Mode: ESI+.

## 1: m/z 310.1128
(55.055 37) [C4H7+]
(67.055 74) [C5H7+]
(69.070 42) [C5H9+]
(71.086 55) [C5H11+]
(79.055 42) [C6H7+]
(81.034 36) [C5H5O+]
(81.070 72) [C6H9+]
(93.070 61) [C7H9+]
(95.086 41) [C7H11+]
(107.086 38) [C8H11+]
(121.029 46) [C7H5O2+ (C4H15NO7 lost)]
(179.143 47)
(274.092 56)
(277.216 100)
Annotation: The ion is C11H20NO9+. A better scan would help confirm this. RT = 3.1 min

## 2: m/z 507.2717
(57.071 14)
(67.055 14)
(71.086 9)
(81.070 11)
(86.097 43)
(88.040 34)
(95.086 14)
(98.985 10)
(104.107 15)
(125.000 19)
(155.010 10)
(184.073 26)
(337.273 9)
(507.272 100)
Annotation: Low-mass fragments fit 104.107 C5H14NO+, 95.086 C7H11+, 88.040 C3H6NO2+, 86.097 C5H12N+, 81.070 C6H9+, 71.086 C5H11+, 67.055 C5H7+, 57.071 C4H9+. RT = 3.1 min

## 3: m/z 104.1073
(56.965 1)
(58.066 12) [C3H8N+ (C2H6O lost)]
(59.061 1)
(59.074 1)
(60.045 4) [C2H6NO+ (C3H8 lost)]
(60.081 24) [C3H10N+ (C2H4O lost)]
(61.040 2)
(85.029 4)
(86.061 2)
(87.045 3)
(87.068 5)
(102.092 6)
(102.128 3)
(104.107 100) [precursor]
Annotation: Ion formula probably C5H14NO+. May be an in-source fragment. RT = 3.1 min

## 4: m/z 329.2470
(57.071 27) [C4H9+]
(62.061 100)
(67.055 24) [C5H7+]
(71.086 18) [C5H11+]
(79.055 18) [C6H7+]
(81.070 32) [C6H9+]
(91.055 23) [C7H7+]
(93.070 26) [C7H9+]
(95.086 30) [C7H11+]
(105.070 19) [C8H9+]
(119.086 17) [C9H11+]
(131.086 16) [C10H11+ (C12H22O2 lost)]
(133.101 16) [C10H13+ (C12H20O2 lost)]
(329.247 75) [precursor]
Annotation: The ion is C22H33O2+. RT = 3.1 min

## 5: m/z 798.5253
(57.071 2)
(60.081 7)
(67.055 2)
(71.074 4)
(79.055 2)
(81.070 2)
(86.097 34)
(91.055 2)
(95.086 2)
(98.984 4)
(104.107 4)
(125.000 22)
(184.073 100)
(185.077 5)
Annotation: Low-mass fragments fit 86.097 C5H12N+, 60.081 C3H10N+. RT = 3.2 min

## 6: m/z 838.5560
(60.081 6) [C3H10N+]
(67.055 2)
(71.074 3)
(79.055 1)
(81.070 1)
(86.097 33) [C5H12N+]
(87.100 2)
(91.055 2)
(98.984 4)
(104.107 3)
(125.000 22)
(184.073 100)
(185.077 7)
(186.078 1)
Annotation: Ion formula probably C44H82NNaO10P+. Likely class: Glycerophospholipids. Another ion of the same compound would help confirm this. RT = 3.2 min

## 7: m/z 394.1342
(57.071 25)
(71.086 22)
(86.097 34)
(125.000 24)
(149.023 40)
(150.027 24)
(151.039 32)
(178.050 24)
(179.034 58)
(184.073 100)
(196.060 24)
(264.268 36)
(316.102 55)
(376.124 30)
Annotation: Low-mass fragments fit 86.097 C5H12N+, 71.086 C5H11+, 57.071 C4H9+. RT = 3.2 min

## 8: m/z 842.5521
(60.081 7) [C3H10N+]
(67.055 3)
(70.066 4) [C4H8N+]
(71.074 4)
(79.055 3)
(81.070 3)
(84.081 4)
(86.097 37) [C5H12N+]
(91.055 5) [C7H7+]
(98.985 5)
(104.107 3)
(125.000 23)
(184.073 100)
(185.077 9)
Annotation: Ion formula probably C43H82NNaO11P+. Another ion of the same compound would help confirm this. RT = 3.2 min

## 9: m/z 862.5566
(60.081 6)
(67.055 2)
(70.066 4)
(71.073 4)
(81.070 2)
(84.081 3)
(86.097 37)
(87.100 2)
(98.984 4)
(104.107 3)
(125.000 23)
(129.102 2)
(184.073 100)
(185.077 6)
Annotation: Low-mass fragments fit 86.097 C5H12N+, 60.081 C3H10N+. RT = 3.2 min

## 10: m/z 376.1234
(57.071 53) [C4H9+]
(136.039 32) [C7H6NO2+]
(150.055 39) [C8H8NO2+]
(151.039 31) [C8H7O3+]
(178.050 29) [C9H8NO3+ (C6H14O7 lost)]
(179.034 50) [C9H7O4+ (C6H15NO6 lost)]
(179.052 37)
(182.045 53) [C8H8NO4+ (C7H14O6 lost)]
(196.060 50) [C9H10NO4+ (C6H12O6 lost)]
(238.071 27) [C11H12NO5+ (C4H10O5 lost)]
(316.102 60) [C13H18NO8+ (C2H4O2 lost)]
(343.172 77)
(358.195 100)
(376.124 70) [precursor]
Annotation: Likely formula C15H21NO10 ([M+H]+, ion C15H22NO10+). RT = 3.2 min.
Chance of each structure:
- CC(=O)NC1C(O)CC(O)(C(=O)O)OC1C(OC(C)=O)C(O)COC(C)=O as [M+H-H2O]+, p=0.07
- CC(=O)NC1C(OC(C)=O)CC2(O)OC1C(C(O)COC(C)=O)OC2=O as [M+H]+, p=0.07
- CC(=O)NC1C(O)C=C(C(=O)O)OC1C(OC(C)=O)C(O)COC(C)=O as [M+H]+ (in silico), p=0.03
- not listed, p=0.83

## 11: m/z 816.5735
(60.081 6) [C3H10N+]
(71.074 3)
(86.097 30) [C5H12N+]
(87.100 2)
(98.984 3)
(104.107 3)
(125.000 21) [C2H6O4P+]
(184.073 100) [C5H15NO4P+]
(185.077 8)
(186.078 1)
Annotation: Ion formula probably C44H83NO10P+. Likely class: Glycerophospholipids. RT = 3.2 min

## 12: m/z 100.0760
(55.055 3) [C4H7+ (CH3NO lost)]
(57.071 2) [C4H9+ (HNCO lost)]
(58.029 4) [C2H4NO+ (C3H6 lost)]
(59.061 11)
(60.045 2) [C2H6NO+ (C3H4 lost)]
(69.034 3) [C4H5O+ (CH5N lost)]
(82.066 1) [C5H8N+ (H2O lost)]
(83.013 1)
(83.050 2) [C5H7O+ (NH3 lost)]
(85.029 2)
(87.068 1)
(98.060 1)
(98.072 1)
(100.076 100) [precursor]
Annotation: Ion formula probably C5H10NO+. RT = 3.2 min

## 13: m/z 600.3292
(57.071 6) [C4H9+]
(60.081 14) [C3H10N+]
(67.055 11) [C5H7+]
(71.073 7)
(81.070 12) [C6H9+]
(86.097 50) [C5H12N+]
(91.055 6) [C7H7+]
(95.086 9) [C7H11+]
(98.984 7) [H4O4P+]
(104.107 67) [C5H14NO+]
(125.000 29) [C2H6O4P+]
(184.073 100) [C5H15NO4P+]
(341.304 8)
(600.329 7) [precursor]
Annotation: Likely formula C30H50NO9P ([M+H]+, ion C30H51NO9P+). Likely class: Glycerophospholipids. RT = 3.3 min

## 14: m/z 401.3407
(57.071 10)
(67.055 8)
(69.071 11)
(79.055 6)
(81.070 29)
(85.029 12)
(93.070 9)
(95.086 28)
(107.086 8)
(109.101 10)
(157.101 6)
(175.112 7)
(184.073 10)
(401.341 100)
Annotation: Low-mass fragments fit 157.101 C12H13+, 109.101 C8H13+, 107.086 C8H11+, 95.086 C7H11+, 93.070 C7H9+, 85.029 C4H5O2+, 81.070 C6H9+, 79.055 C6H7+, 69.071 C5H9+, 67.055 C5H7+, 57.071 C4H9+. RT = 3.3 min

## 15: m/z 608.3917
(57.071 2)
(60.081 8) [C3H10N+]
(67.055 1)
(71.074 4)
(81.070 2)
(85.029 1)
(86.097 35) [C5H12N+]
(87.100 2)
(98.985 3)
(104.107 3)
(125.000 22) [C2H6O4P+]
(184.073 100) [C5H15NO4P+]
(185.077 5)
(608.392 8) [precursor]
Annotation: A weak lead: PC 22:1;O, C30H58NO9P, [M+H]+. RT = 3.3 min

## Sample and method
Source: Mus musculus
Mass spectrometer: Q Exactive
Preparation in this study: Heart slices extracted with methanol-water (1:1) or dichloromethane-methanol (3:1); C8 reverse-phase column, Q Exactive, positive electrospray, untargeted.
Sample metadata: latitude and longitude as deposited: 35.19 N, 97.44 W; material: heart slices; extract: methanol-water (1:1); method: C8 column, positive mode, Q Exactive
Data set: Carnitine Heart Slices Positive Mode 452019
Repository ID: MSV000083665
